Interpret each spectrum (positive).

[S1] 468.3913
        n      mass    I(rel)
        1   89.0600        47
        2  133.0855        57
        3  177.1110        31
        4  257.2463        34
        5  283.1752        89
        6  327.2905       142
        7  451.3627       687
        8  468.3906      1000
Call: Likely formula C24H50O7 ([M+NH4]+, ion C24H54NO7+). Class: Organooxygen compounds. RT = 111 s.
Peaks:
  257.2463 C16H33O2+
  283.1752 C12H27O7+ (C12H27N lost)
  451.3627 C24H51O7+ (NH3 lost)
  468.3906 C24H54NO7+ precursor
Ranked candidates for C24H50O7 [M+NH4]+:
  Hexaethylene glycol monododecyl ether, CCCCCCCCCCCCOCCOCCOCCOCCOCCOCCO: 0.45
  CCCCCCCCCCC(C)OCCOCCOCCOCCOCCOCCO (in silico): 0.04
  CCCCCCCC(CCCC)OCCOCCOCCOCCOCCOCCO: 0.03
  something else: 0.48

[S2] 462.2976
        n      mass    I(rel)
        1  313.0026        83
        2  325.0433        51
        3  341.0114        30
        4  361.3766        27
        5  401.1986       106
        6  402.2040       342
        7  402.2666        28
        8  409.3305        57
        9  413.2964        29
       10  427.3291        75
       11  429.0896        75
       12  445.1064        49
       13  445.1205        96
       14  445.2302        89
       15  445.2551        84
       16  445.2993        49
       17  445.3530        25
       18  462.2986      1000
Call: Ion formula probably C23H45NO6P+. Another ion of the same compound would help confirm this. RT = 113 s

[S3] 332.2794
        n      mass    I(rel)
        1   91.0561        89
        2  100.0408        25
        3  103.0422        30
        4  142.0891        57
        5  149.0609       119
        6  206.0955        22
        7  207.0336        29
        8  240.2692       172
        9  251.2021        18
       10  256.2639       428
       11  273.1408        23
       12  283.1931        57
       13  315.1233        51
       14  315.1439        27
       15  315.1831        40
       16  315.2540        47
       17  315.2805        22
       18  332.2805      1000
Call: Ion formula probably C18H38NO4+. RT = 122 s.
Peaks:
  240.2692 C16H34N+ (C2H4O4 lost)
  251.2021 C16H27O2+ (C2H11NO2 lost)
  256.2639 C16H34NO+ (C2H4O3 lost)
  315.2540 C18H35O4+ (NH3 lost)
  332.2805 C18H38NO4+ precursor

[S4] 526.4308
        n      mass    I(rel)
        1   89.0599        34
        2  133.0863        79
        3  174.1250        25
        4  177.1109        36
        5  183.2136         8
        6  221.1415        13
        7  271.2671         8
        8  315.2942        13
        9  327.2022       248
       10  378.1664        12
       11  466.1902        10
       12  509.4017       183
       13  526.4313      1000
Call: Likely formula C27H56O8 ([M+NH4]+, ion C27H60NO8+). Class: Organooxygen compounds. RT = 125 s.
Peaks:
  327.2022 C14H31O8+ (C13H29N lost)
  509.4017 C27H57O8+ (NH3 lost)
  526.4313 C27H60NO8+ precursor

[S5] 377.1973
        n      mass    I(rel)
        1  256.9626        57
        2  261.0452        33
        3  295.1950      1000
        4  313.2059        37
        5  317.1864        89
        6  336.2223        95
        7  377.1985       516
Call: Candidate ion formulas, none certain: C22H25N4O2+ (61% of fragment height). RT = 131 s

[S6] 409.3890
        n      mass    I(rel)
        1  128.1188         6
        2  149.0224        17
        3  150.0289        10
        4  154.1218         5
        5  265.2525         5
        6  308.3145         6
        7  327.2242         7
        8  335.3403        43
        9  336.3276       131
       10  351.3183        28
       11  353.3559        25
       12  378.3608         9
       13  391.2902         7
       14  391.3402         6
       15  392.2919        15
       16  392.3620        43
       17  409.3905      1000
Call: Ion formula probably C24H49N4O+. RT = 141 s.
Peaks:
  128.1188 C6H14N3+
  154.1218 C9H16NO+
  265.2525 C18H33O+ (C6H16N4 lost)
  335.3403 C22H43N2+ (C2H6N2O lost)
  336.3276 C22H42NO+ (C2H7N3 lost)
  392.3620 C24H46N3O+ (NH3 lost)
  409.3905 C24H49N4O+ precursor

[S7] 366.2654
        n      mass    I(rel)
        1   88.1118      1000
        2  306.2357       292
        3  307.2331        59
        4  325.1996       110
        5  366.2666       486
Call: Low-mass fragments fit 88.1118 C5H14N+. Candidate ion formulas, none certain: C21H36NO4+ (36% of fragment height). RT = 146 s

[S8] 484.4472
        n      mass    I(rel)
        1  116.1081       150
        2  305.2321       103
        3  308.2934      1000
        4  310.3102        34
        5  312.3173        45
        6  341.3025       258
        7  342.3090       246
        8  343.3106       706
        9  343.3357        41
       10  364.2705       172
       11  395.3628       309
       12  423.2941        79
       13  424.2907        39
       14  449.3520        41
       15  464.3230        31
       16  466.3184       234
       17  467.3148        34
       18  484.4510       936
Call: Low-mass fragments fit 116.1081 C6H14NO+. Candidate ion formulas, none certain: C28H58N3O3+ (58% of fragment height). RT = 154 s

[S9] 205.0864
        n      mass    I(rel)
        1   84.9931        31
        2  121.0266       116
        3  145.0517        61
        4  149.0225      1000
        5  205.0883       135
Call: Likely Monobutyl phthalate, CCCCOC(=O)c1ccccc1C(=O)O (C12H14O4, [M+H-H2O]+). Class: Benzene and substituted derivatives. A better scan would help confirm this. RT = 155 s.
Peaks:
  149.0225 C8H5O3+ (C4H8 lost)
  205.0883 C12H13O3+ precursor
Ranked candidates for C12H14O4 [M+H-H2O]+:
  Monobutyl phthalate, CCCCOC(=O)c1ccccc1C(=O)O: 0.74
  something else: 0.26

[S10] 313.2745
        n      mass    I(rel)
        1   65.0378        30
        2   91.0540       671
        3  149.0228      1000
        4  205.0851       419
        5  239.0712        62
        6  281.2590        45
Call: Ion formula probably C19H37O3+. Another ion of the same compound would help confirm this. RT = 156 s

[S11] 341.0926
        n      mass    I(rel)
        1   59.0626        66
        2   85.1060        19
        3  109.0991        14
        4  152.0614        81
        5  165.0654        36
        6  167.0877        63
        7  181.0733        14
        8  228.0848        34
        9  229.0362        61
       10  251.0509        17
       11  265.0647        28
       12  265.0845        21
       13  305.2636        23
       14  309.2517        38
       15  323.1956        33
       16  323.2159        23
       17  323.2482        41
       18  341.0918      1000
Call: Likely formula C19H17O4P ([M+H]+, ion C19H18O4P+). RT = 156 s

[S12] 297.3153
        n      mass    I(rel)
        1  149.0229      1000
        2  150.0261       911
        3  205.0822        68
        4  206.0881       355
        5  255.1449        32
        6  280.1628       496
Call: Ion formula probably C20H41O+. Another ion of the same compound would help confirm this. Much of the strong signal is not assigned to this ion. RT = 160 s

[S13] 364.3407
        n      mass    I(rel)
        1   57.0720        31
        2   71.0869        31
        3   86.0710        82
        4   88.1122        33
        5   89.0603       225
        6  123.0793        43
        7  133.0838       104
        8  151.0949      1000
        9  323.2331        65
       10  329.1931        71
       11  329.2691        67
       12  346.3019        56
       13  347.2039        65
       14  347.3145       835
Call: The ion is C20H46NO4+. A better scan would help confirm this. RT = 164 s

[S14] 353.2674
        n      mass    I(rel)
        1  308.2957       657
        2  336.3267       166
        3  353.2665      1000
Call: The ion is C19H38NaO4+. Another ion of the same compound would help confirm this. RT = 167 s

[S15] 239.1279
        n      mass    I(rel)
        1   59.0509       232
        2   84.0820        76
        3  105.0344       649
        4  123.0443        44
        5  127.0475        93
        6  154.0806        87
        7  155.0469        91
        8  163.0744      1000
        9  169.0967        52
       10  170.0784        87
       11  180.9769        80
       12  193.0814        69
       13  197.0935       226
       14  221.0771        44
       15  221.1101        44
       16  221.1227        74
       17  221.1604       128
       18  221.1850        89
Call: Ion formula probably C13H19O4+. This spectrum alone may not be enough to confirm it. RT = 168 s.
Peaks:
  105.0344 C7H5O+ (C6H14O3 lost)
  123.0443 C7H7O2+ (C6H12O2 lost)
  163.0744 C10H11O2+ (C3H8O2 lost)
Ranked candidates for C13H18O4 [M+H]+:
  1-(2-hydroxypropoxy)propan-2-yl benzoate, CC(O)COCC(C)OC(=O)c1ccccc1: 0.10
  1-(1-hydroxypropan-2-yloxy)propan-2-yl benzoate, CC(CO)OCC(C)OC(=O)c1ccccc1: 0.03
  something else: 0.87

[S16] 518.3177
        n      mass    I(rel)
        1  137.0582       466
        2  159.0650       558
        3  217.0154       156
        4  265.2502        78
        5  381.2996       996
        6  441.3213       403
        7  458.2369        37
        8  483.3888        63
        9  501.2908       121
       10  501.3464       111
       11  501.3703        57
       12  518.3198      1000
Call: Precursor loses NH3 to 501.2908. RT = 171 s

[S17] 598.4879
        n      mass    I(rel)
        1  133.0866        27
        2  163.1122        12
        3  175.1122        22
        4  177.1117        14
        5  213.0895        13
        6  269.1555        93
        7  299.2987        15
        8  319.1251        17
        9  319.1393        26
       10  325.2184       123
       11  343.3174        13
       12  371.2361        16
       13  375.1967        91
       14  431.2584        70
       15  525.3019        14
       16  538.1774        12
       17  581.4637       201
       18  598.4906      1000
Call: Precursor loses NH3 to 581.4637. Low-mass fragments fit 163.1122 C11H15O+, 133.0866 C6H13O3+. RT = 174 s

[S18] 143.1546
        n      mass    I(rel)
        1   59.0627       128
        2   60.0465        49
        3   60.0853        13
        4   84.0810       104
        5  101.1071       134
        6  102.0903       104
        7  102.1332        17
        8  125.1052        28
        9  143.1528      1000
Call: Likely formula C8H18N2 ([M+H]+, ion C8H19N2+). RT = 176 s

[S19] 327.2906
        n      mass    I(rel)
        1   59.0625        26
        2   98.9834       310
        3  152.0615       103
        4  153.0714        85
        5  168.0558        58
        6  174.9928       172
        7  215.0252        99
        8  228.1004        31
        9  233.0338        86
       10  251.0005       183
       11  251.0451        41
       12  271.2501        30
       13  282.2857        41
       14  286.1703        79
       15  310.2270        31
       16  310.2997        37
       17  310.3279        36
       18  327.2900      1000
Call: Ion formula probably C20H39O3+. Another ion of the same compound would help confirm this. RT = 186 s

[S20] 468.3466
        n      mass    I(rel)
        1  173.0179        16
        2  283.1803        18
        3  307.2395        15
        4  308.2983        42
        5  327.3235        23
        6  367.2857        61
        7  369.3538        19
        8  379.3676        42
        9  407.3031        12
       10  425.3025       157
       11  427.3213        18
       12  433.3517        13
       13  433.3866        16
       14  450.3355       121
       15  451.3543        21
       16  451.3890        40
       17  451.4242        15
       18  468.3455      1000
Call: A weak lead: LPE O-18:0, C23H50NO6P, [M+H]+. A better scan would help confirm this. RT = 187 s.
Peaks:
  307.2395 C16H36O3P+ (C7H15NO3 lost)
  327.3235 C21H43O2+ (C2H8NO4P lost)
  425.3025 C21H46O6P+ (C2H5N lost)
  427.3213 C21H48O6P+ (C2H3N lost)
  450.3355 C23H49NO5P+ (H2O lost)
  468.3455 C23H51NO6P+ precursor

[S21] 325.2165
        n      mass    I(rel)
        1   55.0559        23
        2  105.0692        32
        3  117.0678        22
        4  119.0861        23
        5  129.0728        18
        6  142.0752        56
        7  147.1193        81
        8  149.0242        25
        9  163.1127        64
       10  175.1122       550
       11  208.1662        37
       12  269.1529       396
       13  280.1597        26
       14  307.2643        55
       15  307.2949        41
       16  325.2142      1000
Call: Precursor loses C4H8 to 269.1529. Candidate ion formulas, none certain: C22H29O2+ (44% of fragment height); C14H33N2O4S+ (61% of fragment height). The first would be C22H28O2 as [M+H]+. Assuming C22H29O2+: peaks explained: 269.1529 C18H21O2+, 175.1122 C12H15O+, 163.1127 C11H15O+, 119.0861 C9H11+, 105.0692 C8H9+. RT = 191 s

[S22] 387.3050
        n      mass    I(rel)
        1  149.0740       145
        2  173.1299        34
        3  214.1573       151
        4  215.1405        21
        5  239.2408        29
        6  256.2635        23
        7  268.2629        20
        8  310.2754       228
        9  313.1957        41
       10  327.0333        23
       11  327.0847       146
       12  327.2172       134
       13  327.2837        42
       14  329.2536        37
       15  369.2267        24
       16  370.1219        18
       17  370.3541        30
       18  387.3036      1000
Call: Precursor loses C2H4O2 to 327.2837. RT = 191 s

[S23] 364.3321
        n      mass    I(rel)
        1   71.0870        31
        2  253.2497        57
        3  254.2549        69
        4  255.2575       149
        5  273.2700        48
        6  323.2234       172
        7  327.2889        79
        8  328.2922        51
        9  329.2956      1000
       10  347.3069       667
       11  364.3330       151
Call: Precursor loses NH3 to 347.3069, H2O + NH3 to 329.2956. Candidate ion formulas, none certain: C22H42N3O+ (54% of fragment height). The first would be C22H41N3O as [M+H]+. Assuming C22H42N3O+: fragment formulas: 347.3069 C22H39N2O+, 329.2956 C22H37N2+. RT = 194 s

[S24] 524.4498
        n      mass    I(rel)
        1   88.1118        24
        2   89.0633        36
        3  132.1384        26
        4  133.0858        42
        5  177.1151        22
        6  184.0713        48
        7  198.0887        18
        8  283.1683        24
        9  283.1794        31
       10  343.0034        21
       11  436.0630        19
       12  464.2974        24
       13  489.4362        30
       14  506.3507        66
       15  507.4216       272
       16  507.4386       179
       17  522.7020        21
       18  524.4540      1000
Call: The ion is C28H62NO7+. A better scan would help confirm this. RT = 215 s

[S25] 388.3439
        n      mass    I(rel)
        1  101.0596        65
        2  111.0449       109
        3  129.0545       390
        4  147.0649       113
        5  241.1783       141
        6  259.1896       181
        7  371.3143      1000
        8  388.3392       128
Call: Likely Di(2-ethylhexyl) adipate, CCCCC(CC)COC(=O)CCCCC(=O)OCC(CC)CCCC (C22H42O4, [M+NH4]+). Class: Fatty Acyls. RT = 217 s.
Peaks:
  101.0596 C5H9O2+
  111.0449 C6H7O2+
  129.0545 C6H9O3+
  147.0649 C6H11O4+
  259.1896 C14H27O4+ (C8H19N lost)
  371.3143 C22H43O4+ (NH3 lost)
  388.3392 C22H46NO4+ precursor
Ranked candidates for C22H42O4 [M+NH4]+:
  Di(2-ethylhexyl) adipate, CCCCC(CC)COC(=O)CCCCC(=O)OCC(CC)CCCC: 0.85
  Dioctyl adipate, CCCCCCCCOC(=O)CCCCC(=O)OCCCCCCCC: 0.07
  something else: 0.08

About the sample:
Species: Aedes albopictus
Sample metadata: treatment: long day photoperiod (16h light:8h dark), non-diapause; time: 11 days post-oviposition; method: QTOF positive mode; material: eggs
Title: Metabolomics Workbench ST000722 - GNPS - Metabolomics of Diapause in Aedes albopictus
